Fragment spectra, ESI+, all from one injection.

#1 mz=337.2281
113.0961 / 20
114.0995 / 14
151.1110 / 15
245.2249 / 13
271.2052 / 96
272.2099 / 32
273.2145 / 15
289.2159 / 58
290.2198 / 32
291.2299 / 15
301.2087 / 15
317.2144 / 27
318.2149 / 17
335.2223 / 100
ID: Tentative composition C20H31O4+. The selected precursor is its M+2 isotope peak. Estimated probability 0.74. It comes off at 292 s.

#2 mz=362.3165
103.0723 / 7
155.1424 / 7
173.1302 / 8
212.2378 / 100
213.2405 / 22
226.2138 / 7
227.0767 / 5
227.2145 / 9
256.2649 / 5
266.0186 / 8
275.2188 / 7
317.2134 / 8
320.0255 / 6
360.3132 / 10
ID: Ranked ion formulas (unconfirmed): C22H40N3O+, score 0.09. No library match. It comes off at 293 s.

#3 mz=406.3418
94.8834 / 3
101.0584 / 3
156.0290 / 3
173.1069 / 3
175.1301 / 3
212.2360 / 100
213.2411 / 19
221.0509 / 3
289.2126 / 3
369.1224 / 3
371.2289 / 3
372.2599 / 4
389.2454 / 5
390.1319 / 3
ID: Ranked ion formulas (unconfirmed): C24H44N3O2+, score 0.09. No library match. It comes off at 296 s.

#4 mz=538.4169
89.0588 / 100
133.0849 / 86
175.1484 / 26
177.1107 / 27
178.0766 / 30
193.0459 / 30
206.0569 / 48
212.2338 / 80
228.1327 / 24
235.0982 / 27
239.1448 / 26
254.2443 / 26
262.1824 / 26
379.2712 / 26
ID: Small ions: 89.0588 C4H9O2+. Possible markers: 89.0588 (polyethylene glycol unit). Formula: undetermined. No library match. It comes off at 299 s.

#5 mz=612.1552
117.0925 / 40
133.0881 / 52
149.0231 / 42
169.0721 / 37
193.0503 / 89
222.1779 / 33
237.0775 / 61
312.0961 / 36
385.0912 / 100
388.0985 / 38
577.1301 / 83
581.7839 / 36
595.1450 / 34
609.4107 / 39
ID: Tentative composition C26H30NO16+. It comes off at 305 s.

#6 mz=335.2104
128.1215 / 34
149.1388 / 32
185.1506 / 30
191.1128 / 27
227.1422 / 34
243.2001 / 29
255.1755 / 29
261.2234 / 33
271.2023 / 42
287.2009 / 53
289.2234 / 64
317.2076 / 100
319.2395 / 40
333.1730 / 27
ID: Small ions: 149.1388 C5H17N4O+. Formula: undetermined. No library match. It comes off at 310 s.

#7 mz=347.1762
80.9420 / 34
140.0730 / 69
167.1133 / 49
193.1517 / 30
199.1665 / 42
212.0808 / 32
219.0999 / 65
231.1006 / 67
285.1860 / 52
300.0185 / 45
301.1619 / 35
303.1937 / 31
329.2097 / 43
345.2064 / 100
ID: Losses from the precursor: C6H12O6 to 167.1133. Formula: undetermined. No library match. It comes off at 310 s.

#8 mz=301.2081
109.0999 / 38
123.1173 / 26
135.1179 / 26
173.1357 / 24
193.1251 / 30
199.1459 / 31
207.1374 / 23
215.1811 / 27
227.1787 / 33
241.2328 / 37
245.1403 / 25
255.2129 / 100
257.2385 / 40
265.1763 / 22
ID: Small ions: 135.1179 C10H15+, 123.1173 C9H15+. Formula: undetermined. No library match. It comes off at 317 s.

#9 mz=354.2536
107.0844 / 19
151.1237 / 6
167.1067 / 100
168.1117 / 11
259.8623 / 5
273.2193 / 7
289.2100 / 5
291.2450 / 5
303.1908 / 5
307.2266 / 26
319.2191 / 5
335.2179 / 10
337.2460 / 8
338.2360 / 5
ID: Small ions: 151.1237 C9H15N2+. Ranked ion formulas (unconfirmed): C22H32N3O+, score 0.35. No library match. It comes off at 317 s.

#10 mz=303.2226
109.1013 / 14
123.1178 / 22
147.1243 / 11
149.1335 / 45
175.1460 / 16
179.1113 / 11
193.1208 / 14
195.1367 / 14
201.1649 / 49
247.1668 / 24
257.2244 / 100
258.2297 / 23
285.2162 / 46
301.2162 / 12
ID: Small ions: 147.1243 C5H15N4O+, 123.1178 C9H15+. Formula: undetermined. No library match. It comes off at 318 s.

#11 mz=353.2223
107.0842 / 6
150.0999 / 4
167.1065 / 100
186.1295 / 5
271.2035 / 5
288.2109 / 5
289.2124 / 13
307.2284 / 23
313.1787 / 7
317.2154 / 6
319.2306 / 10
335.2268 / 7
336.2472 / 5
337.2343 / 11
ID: Ranked ion formulas (unconfirmed): C22H29N2O2+, score 0.66. If right, neutral C22H28N2O2, [M+H]+. Assuming C22H29N2O2+: fragments: 271.2035 C19H27O+, 186.1295 C13H16N+, 167.1065 C10H15O2+, 107.0842 C8H11+. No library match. It comes off at 318 s.

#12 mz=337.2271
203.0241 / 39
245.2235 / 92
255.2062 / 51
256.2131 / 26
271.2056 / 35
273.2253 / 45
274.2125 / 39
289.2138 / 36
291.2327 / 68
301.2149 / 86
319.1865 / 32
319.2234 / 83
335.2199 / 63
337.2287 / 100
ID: Tentative composition C20H31O4+. The selected precursor is its M+2 isotope peak. It comes off at 320 s.

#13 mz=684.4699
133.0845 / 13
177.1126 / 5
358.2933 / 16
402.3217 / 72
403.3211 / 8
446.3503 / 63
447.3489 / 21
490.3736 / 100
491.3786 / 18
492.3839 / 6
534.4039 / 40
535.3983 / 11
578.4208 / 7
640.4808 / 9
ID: Ranked ion formulas (unconfirmed): C37H66NO10+, score 0.09. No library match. It comes off at 324 s.

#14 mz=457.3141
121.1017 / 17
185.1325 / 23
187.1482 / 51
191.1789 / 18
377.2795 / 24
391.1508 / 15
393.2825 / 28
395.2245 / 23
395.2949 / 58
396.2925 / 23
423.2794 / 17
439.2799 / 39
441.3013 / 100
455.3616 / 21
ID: Small ions: 121.1017 C9H13+. Ranked ion formulas (unconfirmed): C26H41N4O3+, score 0.13. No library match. It comes off at 331 s.

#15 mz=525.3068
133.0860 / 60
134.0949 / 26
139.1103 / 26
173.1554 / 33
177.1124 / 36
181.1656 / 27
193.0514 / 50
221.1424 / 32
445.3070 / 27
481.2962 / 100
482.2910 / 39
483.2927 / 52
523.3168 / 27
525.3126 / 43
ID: Losses from the precursor: C2H2O to 483.2927. Small ions: 173.1554 C10H21O2+. Formula: undetermined. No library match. It comes off at 331 s.

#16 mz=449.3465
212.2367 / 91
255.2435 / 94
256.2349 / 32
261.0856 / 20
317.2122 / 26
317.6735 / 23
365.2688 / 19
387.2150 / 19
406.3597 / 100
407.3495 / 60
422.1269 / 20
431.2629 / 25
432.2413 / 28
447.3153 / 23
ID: Formula: undetermined. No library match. It comes off at 345 s.

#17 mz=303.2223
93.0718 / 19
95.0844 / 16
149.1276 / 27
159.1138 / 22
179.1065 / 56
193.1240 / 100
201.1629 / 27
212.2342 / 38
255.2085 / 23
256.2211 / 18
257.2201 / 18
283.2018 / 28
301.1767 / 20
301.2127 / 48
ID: Formula: undetermined. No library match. It comes off at 348 s.

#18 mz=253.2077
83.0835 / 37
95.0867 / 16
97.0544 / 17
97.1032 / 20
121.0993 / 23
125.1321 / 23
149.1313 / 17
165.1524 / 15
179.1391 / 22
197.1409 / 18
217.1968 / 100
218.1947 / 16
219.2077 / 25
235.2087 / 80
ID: Formula: undetermined. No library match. It comes off at 349 s.

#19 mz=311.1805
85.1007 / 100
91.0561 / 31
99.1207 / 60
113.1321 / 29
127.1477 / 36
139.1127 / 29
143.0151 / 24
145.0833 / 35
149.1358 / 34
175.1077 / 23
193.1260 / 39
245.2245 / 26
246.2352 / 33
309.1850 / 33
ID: Small ions: 127.1477 C9H19+, 113.1321 C8H17+, 85.1007 C6H13+. Formula: undetermined. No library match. It comes off at 349 s.

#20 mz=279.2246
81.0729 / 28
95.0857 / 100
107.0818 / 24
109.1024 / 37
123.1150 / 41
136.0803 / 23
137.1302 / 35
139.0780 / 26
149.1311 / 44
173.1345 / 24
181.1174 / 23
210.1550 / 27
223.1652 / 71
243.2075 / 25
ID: Formula: undetermined. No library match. It comes off at 355 s.

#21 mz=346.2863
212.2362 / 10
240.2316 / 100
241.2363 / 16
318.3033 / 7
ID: Ranked ion formulas (unconfirmed): C21H36N3O+, score 0.33. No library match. It comes off at 360 s.

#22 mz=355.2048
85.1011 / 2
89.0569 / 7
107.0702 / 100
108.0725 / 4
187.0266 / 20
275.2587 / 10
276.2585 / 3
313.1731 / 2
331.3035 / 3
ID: Ranked ion formulas (unconfirmed): C18H31N2O3S+, score 0.09. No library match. It comes off at 363 s.

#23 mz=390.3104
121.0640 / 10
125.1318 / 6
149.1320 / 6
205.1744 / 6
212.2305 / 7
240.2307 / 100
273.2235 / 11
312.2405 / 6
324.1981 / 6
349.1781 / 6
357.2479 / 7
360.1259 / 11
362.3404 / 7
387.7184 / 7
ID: Small ions: 125.1318 C9H17+. Ranked ion formulas (unconfirmed): C23H40N3O2+, score 0.13. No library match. It comes off at 363 s.

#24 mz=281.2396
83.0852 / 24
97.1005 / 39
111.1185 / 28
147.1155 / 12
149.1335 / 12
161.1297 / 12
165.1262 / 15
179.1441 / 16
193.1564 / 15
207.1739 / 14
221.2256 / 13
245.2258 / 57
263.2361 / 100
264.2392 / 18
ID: Formula: undetermined. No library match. It comes off at 368 s.

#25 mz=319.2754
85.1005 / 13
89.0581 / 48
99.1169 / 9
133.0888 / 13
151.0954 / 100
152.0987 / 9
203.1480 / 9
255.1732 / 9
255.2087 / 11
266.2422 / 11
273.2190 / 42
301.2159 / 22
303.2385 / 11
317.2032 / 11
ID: Small ions: 99.1169 C7H15+, 89.0581 C4H9O2+, 85.1005 C6H13+. Possible markers: 89.0581 (polyethylene glycol unit). Formula: undetermined. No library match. It comes off at 368 s.

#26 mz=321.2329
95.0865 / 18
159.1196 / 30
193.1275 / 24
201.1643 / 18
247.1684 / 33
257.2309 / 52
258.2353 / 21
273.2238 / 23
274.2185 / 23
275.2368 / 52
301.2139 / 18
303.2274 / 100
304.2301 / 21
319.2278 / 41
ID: Small ions: 95.0865 C7H11+. Formula: undetermined. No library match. It comes off at 372 s.

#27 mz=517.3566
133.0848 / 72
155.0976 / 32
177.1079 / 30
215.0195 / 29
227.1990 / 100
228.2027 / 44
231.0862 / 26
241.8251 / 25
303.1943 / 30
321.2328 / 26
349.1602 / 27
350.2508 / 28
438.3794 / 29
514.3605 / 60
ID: Tentative composition C31H49O6+. A better scan would help confirm this. It comes off at 373 s.

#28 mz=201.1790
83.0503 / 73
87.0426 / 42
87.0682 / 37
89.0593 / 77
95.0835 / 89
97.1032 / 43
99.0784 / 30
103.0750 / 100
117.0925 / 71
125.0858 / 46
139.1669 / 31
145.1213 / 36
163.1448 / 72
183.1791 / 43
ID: Formula: undetermined. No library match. It comes off at 378 s.

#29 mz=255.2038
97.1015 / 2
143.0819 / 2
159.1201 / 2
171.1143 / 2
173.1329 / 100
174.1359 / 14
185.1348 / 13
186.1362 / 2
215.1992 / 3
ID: Ranked ion formulas (unconfirmed): C14H27N2O2+, score 0.33. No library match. It comes off at 392 s.

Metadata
Organism: Homo sapiens
MS platform: maXis
Preparation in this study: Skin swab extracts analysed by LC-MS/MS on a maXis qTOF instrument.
Material: skin swab extract
Study: skin swabs
